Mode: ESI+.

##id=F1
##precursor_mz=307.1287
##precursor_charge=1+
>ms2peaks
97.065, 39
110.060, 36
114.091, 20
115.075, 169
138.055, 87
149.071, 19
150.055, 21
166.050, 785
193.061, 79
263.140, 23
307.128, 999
Tentative composition C15H19N2O5+. This ion alone may not settle the call. Observed at 3.4 min.
Assigned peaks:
  307.128 C15H19N2O5+ (precursor)
  193.061 C9H9N2O3+
  166.050 C8H8NO3+
  138.055 C7H8NO2+
  115.075 C6H11O2+
  110.060 C6H8NO+
  97.065 C6H9O+

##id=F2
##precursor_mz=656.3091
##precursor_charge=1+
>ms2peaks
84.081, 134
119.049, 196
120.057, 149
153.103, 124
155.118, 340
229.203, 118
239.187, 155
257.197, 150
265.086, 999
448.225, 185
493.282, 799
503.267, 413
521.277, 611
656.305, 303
By mass alone: 153.103 C8H13N2O+, 84.081 C5H10N+. Observed at 3.4 min.

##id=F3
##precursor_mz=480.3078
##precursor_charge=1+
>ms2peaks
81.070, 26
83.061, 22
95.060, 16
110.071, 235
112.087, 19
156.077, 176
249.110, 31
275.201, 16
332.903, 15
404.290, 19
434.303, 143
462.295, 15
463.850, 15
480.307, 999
Losses from the precursor: CH2O2 to 434.303. By mass alone: 112.087 C5H10N3+, 110.071 C5H8N3+, 95.060 C5H7N2+, 83.061 C4H7N2+, 81.070 C6H9+. Possible markers: 110.071 (histidine immonium). Formula candidates: C25H42N3O6+ 0.45. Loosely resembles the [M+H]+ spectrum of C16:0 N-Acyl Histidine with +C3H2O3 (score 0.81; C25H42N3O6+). Observed at 3.4 min.

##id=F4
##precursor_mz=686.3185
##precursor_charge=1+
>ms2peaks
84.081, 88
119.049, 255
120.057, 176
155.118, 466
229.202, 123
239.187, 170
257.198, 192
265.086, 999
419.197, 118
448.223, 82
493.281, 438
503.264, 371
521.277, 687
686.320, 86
By mass alone: 155.118 C8H15N2O+, 84.081 C5H10N+. Formula candidates: C38H48N5O3S2+ 0.11. Observed at 3.4 min.

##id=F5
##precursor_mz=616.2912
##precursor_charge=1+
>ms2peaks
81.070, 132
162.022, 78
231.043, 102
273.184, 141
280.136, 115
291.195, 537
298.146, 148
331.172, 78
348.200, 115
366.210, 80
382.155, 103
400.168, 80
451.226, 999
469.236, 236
Tentative composition C28H46N3O10S+. Observed at 3.4 min.
Assigned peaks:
  469.236 C23H37N2O6S+
  451.226 C23H35N2O5S+
  382.155 C18H26N2O5S+•
  366.210 C20H32NO3S+
  348.200 C20H30NO2S+
  298.146 C15H24NO3S+
  291.195 C18H27O3+
  280.136 C15H22NO2S+
  162.022 C5H8NO3S+
  81.070 C6H9+

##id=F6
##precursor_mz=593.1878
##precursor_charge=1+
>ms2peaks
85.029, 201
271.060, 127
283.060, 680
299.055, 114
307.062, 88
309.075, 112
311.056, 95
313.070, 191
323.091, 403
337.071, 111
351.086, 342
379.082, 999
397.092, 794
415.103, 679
Ion C28H33O14+, likely [M+H]+ of C28H32O14; structure open. Observed at 3.4 min.
Assigned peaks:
  415.103 C21H19O9+
  397.092 C21H17O8+
  351.086 C20H15O6+
  337.071 C19H13O6+
  323.091 C19H15O5+
  313.070 C17H13O6+
  311.056 C17H11O6+
  309.075 C18H13O5+
  307.062 C18H11O5+
  299.055 C16H11O6+
  283.060 C16H11O5+
  271.060 C15H11O5+
  85.029 C4H5O2+

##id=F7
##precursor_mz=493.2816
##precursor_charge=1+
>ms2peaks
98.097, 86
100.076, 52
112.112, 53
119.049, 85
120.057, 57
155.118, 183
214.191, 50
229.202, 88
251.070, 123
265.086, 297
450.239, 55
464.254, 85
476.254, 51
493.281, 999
Tentatively O=C1C2c3cc(ccc3OC2c2ccc(O)cc2)C2CC(O)=NCCCN1CCCCNCCCN2 or a related isomer (C28H36N4O4, [M+H]+). Observed at 3.4 min.
Possible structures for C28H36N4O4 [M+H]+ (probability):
  0.35 O=C1C2c3cc(ccc3OC2c2ccc(O)cc2)C2CC(O)=NCCCN1CCCCNCCCN2
  0.12 O=C1CC2NCCCNCCCCN(CCCN1)C(=O)C=Cc1ccc(O)c(c1)Oc1ccc2cc1
  0.11 O=C1CC2NCCCNCCCCN(CCCN1)C(=O)C1c3c(cccc32)OC1c1ccc(O)cc1
  0.06 O=C1CC2NCCCCNCCCN(CCCN1)C(=O)C1c3cc2ccc3OC1c1ccc(O)cc1
  0.36 other
Assigned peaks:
  493.281 C28H37N4O4+ (precursor)
  476.254 C28H34N3O4+ loss of NH3
  464.254 C27H34N3O4+ loss of CH3N
  450.239 C26H32N3O4+ loss of C2H5N
  265.086 C17H13O3+
  251.070 C16H11O3+
  229.202 C11H25N4O+
  214.191 C11H24N3O+
  155.118 C8H15N2O+
  120.057 C8H8O+•
  119.049 C8H7O+
  112.112 C7H14N+
  100.076 C5H10NO+
  98.097 C6H12N+

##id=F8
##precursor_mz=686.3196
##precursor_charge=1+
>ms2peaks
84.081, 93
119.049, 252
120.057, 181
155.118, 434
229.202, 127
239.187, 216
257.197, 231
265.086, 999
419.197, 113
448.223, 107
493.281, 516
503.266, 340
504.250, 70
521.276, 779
By mass alone: 155.118 C8H15N2O+, 84.081 C5H10N+. Formula candidates: C38H48N5O3S2+ 0.17. Observed at 3.5 min.

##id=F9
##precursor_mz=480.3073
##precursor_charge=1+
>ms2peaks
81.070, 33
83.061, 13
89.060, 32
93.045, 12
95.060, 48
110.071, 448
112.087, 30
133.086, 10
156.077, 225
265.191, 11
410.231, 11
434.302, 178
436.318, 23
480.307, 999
Losses from the precursor: CH2O2 to 434.302. Formula candidates: C25H42N3O6+ 0.79. Top candidate: [M+H]+ of C25H41N3O6. If C25H42N3O6+: main product ions: 436.318 C24H42N3O4+, 434.302 C24H40N3O4+, 156.077 C6H10N3O2+, 112.087 C5H10N3+, 110.071 C5H8N3+, 95.060 C5H7N2+, 81.070 C6H9+. Observed at 3.5 min.

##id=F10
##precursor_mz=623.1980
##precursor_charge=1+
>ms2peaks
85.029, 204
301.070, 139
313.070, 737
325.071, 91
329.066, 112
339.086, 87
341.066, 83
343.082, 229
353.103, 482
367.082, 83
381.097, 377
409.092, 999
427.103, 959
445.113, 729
Ion C29H35O15+, likely [M+H]+ of C29H34O15; structure open. Observed at 3.5 min.
Assigned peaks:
  445.113 C22H21O10+
  427.103 C22H19O9+
  381.097 C21H17O7+
  367.082 C20H15O7+
  353.103 C20H17O6+
  343.082 C18H15O7+
  341.066 C18H13O7+
  339.086 C19H15O6+
  329.066 C17H13O7+
  325.071 C18H13O6+
  313.070 C17H13O6+
  301.070 C16H13O6+
  85.029 C4H5O2+

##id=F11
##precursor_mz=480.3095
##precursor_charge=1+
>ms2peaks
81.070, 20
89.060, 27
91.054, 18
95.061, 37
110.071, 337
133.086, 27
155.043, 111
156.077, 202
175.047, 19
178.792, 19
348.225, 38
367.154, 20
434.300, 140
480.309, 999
By mass alone: 133.086 C6H13O3+, 95.061 C5H7N2+, 91.054 C7H7+, 89.060 C4H9O2+, 81.070 C6H9+. Observed at 3.5 min.

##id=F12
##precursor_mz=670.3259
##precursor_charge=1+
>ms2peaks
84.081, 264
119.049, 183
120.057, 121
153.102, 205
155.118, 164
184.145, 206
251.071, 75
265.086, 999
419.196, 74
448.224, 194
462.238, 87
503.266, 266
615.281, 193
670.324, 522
By mass alone: 155.118 C8H15N2O+, 153.102 C8H13N2O+, 84.081 C5H10N+. Possible markers: 84.081 (lysine or pipecolate immonium). Observed at 3.5 min.

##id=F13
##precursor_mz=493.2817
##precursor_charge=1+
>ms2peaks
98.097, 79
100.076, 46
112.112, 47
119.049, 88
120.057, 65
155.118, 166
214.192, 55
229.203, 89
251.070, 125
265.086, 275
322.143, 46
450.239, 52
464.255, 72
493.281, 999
Tentatively O=C1C2c3cc(ccc3OC2c2ccc(O)cc2)C2CC(O)=NCCCN1CCCCNCCCN2 or a related isomer (C28H36N4O4, [M+H]+). Likely class: 2-arylbenzofuran flavonoids. Observed at 3.5 min.
Possible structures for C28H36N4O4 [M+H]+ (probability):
  0.35 O=C1C2c3cc(ccc3OC2c2ccc(O)cc2)C2CC(O)=NCCCN1CCCCNCCCN2
  0.12 O=C1CC2NCCCNCCCCN(CCCN1)C(=O)C=Cc1ccc(O)c(c1)Oc1ccc2cc1
  0.11 O=C1CC2NCCCNCCCCN(CCCN1)C(=O)C1c3c(cccc32)OC1c1ccc(O)cc1
  0.06 O=C1CC2NCCCCNCCCN(CCCN1)C(=O)C1c3cc2ccc3OC1c1ccc(O)cc1
  0.36 other
Assigned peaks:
  493.281 C28H37N4O4+ (precursor)
  464.255 C27H34N3O4+ loss of CH3N
  450.239 C26H32N3O4+ loss of C2H5N
  322.143 C20H20NO3+
  265.086 C17H13O3+
  251.070 C16H11O3+
  229.203 C11H25N4O+
  214.192 C11H24N3O+
  155.118 C8H15N2O+
  120.057 C8H8O+•
  119.049 C8H7O+
  112.112 C7H14N+
  100.076 C5H10NO+
  98.097 C6H12N+

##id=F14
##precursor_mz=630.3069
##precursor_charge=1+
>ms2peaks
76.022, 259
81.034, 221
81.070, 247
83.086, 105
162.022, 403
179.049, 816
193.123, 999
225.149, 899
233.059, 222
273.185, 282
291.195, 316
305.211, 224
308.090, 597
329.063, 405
Tentative composition C29H48N3O10S+. Observed at 3.6 min.
Assigned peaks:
  305.211 C19H29O3+
  291.195 C18H27O3+
  273.185 C18H25O2+
  225.149 C13H21O3+
  193.123 C12H17O2+
  162.022 C5H8NO3S+
  83.086 C6H11+
  81.070 C6H9+
  81.034 C5H5O+
  76.022 C2H6NS+

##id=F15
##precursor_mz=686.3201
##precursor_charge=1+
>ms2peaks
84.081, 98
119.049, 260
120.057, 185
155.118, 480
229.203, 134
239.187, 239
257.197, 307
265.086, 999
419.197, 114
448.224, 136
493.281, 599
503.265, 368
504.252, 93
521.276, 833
By mass alone: 155.118 C8H15N2O+, 84.081 C5H10N+. Formula candidates: C38H48N5O3S2+ 0.15. Observed at 3.6 min.

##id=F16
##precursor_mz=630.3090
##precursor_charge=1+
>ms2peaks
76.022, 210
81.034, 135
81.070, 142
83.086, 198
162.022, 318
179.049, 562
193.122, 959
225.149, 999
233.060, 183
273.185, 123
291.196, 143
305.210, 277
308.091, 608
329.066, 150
Tentative composition C29H48N3O10S+. Observed at 3.6 min.
Assigned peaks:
  291.196 C18H27O3+
  273.185 C18H25O2+
  225.149 C13H21O3+
  193.122 C12H17O2+
  162.022 C5H8NO3S+
  83.086 C6H11+
  81.070 C6H9+
  81.034 C5H5O+
  76.022 C2H6NS+

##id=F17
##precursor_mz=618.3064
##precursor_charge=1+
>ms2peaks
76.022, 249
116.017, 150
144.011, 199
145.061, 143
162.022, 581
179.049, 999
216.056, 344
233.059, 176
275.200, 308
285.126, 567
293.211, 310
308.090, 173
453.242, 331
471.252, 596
Ion C28H48N3O10S+, likely [M+H]+ of C28H47N3O10S; structure open. Observed at 3.6 min.
Assigned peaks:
  471.252 C23H39N2O6S+
  453.242 C23H37N2O5S+
  308.090 C10H18N3O6S+
  293.211 C18H29O3+
  275.200 C18H27O2+
  162.022 C5H8NO3S+
  145.061 C5H9N2O3+
  144.011 C5H6NO2S+
  116.017 C4H6NOS+
  76.022 C2H6NS+

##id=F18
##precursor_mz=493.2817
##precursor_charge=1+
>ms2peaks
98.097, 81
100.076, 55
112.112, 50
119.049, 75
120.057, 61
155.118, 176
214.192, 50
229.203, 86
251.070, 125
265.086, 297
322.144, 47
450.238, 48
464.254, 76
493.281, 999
Tentatively O=C1C2c3cc(ccc3OC2c2ccc(O)cc2)C2CC(O)=NCCCN1CCCCNCCCN2 or a related isomer (C28H36N4O4, [M+H]+). Likely class: 2-arylbenzofuran flavonoids. Observed at 3.6 min.
Possible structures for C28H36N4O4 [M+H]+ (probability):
  0.35 O=C1C2c3cc(ccc3OC2c2ccc(O)cc2)C2CC(O)=NCCCN1CCCCNCCCN2
  0.12 O=C1CC2NCCCNCCCCN(CCCN1)C(=O)C=Cc1ccc(O)c(c1)Oc1ccc2cc1
  0.11 O=C1CC2NCCCNCCCCN(CCCN1)C(=O)C1c3c(cccc32)OC1c1ccc(O)cc1
  0.06 O=C1CC2NCCCCNCCCN(CCCN1)C(=O)C1c3cc2ccc3OC1c1ccc(O)cc1
  0.36 other
Assigned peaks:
  493.281 C28H37N4O4+ (precursor)
  464.254 C27H34N3O4+ loss of CH3N
  450.238 C26H32N3O4+ loss of C2H5N
  322.144 C20H20NO3+
  265.086 C17H13O3+
  251.070 C16H11O3+
  229.203 C11H25N4O+
  214.192 C11H24N3O+
  155.118 C8H15N2O+
  120.057 C8H8O+•
  119.049 C8H7O+
  112.112 C7H14N+
  100.076 C5H10NO+
  98.097 C6H12N+

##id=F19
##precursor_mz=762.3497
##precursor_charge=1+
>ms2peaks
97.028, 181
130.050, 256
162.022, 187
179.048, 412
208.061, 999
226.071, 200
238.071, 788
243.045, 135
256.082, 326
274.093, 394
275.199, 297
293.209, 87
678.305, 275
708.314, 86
By mass alone: 130.050 C5H8NO3+. Observed at 3.7 min.

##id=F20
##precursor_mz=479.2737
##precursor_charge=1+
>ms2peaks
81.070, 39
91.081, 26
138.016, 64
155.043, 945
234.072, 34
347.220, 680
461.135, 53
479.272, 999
Tentative composition C23H40N2NaO7+. This ion alone may not settle the call. Observed at 3.7 min.
Assigned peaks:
  479.272 C23H40N2NaO7+ (precursor)
  347.220 C19H32NaO4+
  155.043 C4H8N2NaO3+
  138.016 C4H5NNaO3+
  81.070 C6H9+

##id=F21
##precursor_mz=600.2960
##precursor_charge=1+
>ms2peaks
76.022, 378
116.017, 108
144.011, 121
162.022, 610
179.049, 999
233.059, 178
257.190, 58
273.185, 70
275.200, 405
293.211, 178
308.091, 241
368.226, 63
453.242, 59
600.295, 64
Tentative composition C28H46N3O9S+. Observed at 3.7 min.
Assigned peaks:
  600.295 C28H46N3O9S+ (precursor)
  453.242 C23H37N2O5S+
  368.226 C20H34NO3S+
  293.211 C18H29O3+
  275.200 C18H27O2+
  273.185 C18H25O2+
  257.190 C18H25O+
  162.022 C5H8NO3S+
  144.011 C5H6NO2S+
  116.017 C4H6NOS+
  76.022 C2H6NS+

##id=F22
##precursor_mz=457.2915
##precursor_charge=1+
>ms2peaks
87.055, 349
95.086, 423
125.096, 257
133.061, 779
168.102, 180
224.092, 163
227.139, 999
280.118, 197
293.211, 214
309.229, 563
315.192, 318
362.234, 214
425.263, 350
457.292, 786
Tentative composition C23H41N2O7+. A better scan would help confirm this. Observed at 3.7 min.
Assigned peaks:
  457.292 C23H41N2O7+ (precursor)
  425.263 C22H37N2O6+ loss of CH4O
  362.234 C21H32NO4+ loss of C2H9NO3
  315.192 C15H27N2O5+
  309.229 C18H31NO3+•
  293.211 C18H29O3+
  227.139 C11H19N2O3+
  224.092 C11H14NO4+
  168.102 C9H14NO2+
  133.061 C4H9N2O3+
  125.096 C8H13O+
  95.086 C7H11+
  87.055 C3H7N2O+

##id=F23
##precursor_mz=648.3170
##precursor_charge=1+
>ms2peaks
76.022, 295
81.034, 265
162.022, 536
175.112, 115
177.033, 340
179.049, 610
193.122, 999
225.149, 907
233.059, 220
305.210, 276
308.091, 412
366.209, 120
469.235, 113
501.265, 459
Tentative composition C29H50N3O11S+. This ion alone may not settle the call. Observed at 3.7 min.
Assigned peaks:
  501.265 C24H41N2O7S+
  366.209 C20H32NO3S+
  305.210 C19H29O3+
  225.149 C13H21O3+
  193.122 C12H17O2+
  175.112 C12H15O+
  162.022 C5H8NO3S+
  81.034 C5H5O+
  76.022 C2H6NS+

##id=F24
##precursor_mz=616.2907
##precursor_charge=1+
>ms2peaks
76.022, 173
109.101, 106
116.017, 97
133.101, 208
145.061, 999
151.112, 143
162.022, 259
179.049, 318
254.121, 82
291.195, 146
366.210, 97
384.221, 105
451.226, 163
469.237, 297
Ion C28H46N3O10S+, likely [M+H]+ of C28H45N3O10S; structure open. A better scan would help confirm this. Observed at 3.7 min.
Assigned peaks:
  469.237 C23H37N2O6S+
  451.226 C23H35N2O5S+
  384.221 C20H34NO4S+
  366.210 C20H32NO3S+
  291.195 C18H27O3+
  254.121 C13H20NO2S+
  162.022 C5H8NO3S+
  151.112 C10H15O+
  145.061 C5H9N2O3+
  133.101 C10H13+
  116.017 C4H6NOS+
  109.101 C8H13+
  76.022 C2H6NS+

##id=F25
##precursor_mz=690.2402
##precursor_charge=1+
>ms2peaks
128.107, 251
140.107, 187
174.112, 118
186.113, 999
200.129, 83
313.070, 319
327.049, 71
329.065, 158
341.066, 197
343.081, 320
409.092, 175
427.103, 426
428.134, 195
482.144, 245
By mass alone: 140.107 C8H14NO+, 128.107 C7H14NO+. Formula candidates: C33H40NO15+ 0.45. Observed at 3.7 min.

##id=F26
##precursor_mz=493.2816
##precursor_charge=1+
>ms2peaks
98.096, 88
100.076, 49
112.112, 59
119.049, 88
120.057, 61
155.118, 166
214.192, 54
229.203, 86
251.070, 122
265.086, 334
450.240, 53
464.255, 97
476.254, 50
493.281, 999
Tentatively O=C1C2c3cc(ccc3OC2c2ccc(O)cc2)C2CC(O)=NCCCN1CCCCNCCCN2 or a related isomer (C28H36N4O4, [M+H]+). Observed at 3.8 min.
Possible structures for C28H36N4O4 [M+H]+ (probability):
  0.35 O=C1C2c3cc(ccc3OC2c2ccc(O)cc2)C2CC(O)=NCCCN1CCCCNCCCN2
  0.12 O=C1CC2NCCCNCCCCN(CCCN1)C(=O)C=Cc1ccc(O)c(c1)Oc1ccc2cc1
  0.11 O=C1CC2NCCCNCCCCN(CCCN1)C(=O)C1c3c(cccc32)OC1c1ccc(O)cc1
  0.06 O=C1CC2NCCCCNCCCN(CCCN1)C(=O)C1c3cc2ccc3OC1c1ccc(O)cc1
  0.36 other
Assigned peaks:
  493.281 C28H37N4O4+ (precursor)
  476.254 C28H34N3O4+ loss of NH3
  464.255 C27H34N3O4+ loss of CH3N
  450.240 C26H32N3O4+ loss of C2H5N
  265.086 C17H13O3+
  251.070 C16H11O3+
  229.203 C11H25N4O+
  214.192 C11H24N3O+
  155.118 C8H15N2O+
  120.057 C8H8O+•
  119.049 C8H7O+
  112.112 C7H14N+
  100.076 C5H10NO+
  98.096 C6H12N+

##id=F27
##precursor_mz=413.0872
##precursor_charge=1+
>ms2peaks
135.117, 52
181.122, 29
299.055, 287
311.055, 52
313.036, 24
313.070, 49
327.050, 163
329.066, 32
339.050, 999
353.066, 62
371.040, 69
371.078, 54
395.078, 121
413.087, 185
Ion C21H17O9+, likely [M+H]+ of C21H16O9; structure open. Observed at 3.8 min.
Assigned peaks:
  413.087 C21H17O9+ (precursor)
  395.078 C21H15O8+ loss of H2O
  371.040 C18H11O9+ loss of C3H6
  353.066 C19H13O7+ loss of C2H4O2
  339.050 C18H11O7+ loss of C3H6O2
  327.050 C17H11O7+ loss of C4H6O2
  313.070 C17H13O6+
  311.055 C17H11O6+
  299.055 C16H11O6+

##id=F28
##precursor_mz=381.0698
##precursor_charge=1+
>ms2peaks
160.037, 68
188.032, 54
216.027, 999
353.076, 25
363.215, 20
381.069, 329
Formula candidates: C12H18N2O10P+ 0.64; C17H14N2NaO7+ 0.22; C10H23O11P2+ 0.10. Top candidate: [M+H]+ of C12H17N2O10P. If C12H18N2O10P+: assigned ions: 216.027 C4H11NO7P+, 188.032 C3H11NO6P+, 160.037 C2H11NO5P+. Observed at 3.8 min.

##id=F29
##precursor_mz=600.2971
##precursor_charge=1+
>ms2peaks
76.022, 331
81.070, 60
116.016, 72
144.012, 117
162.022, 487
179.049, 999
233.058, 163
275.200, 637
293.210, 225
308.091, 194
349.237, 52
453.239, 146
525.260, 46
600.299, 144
Tentative composition C28H46N3O9S+. Likely class: Carboxylic acids and derivatives. Observed at 3.8 min.
Assigned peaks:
  600.299 C28H46N3O9S+ (precursor)
  453.239 C26H33N2O5+
  349.237 C21H33O4+
  275.200 C18H27O2+
  162.022 C5H8NO3S+
  144.012 C5H6NO2S+
  116.016 C4H6NOS+
  81.070 C6H9+
  76.022 C2H6NS+

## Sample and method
Species: Zea mays
Instrument: Q-Exactive
Preparation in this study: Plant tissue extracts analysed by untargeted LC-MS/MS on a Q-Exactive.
Material: sprout
Treatment: uninoculated control
Time: time point T4
Title: Corn Time Laps II
Accession: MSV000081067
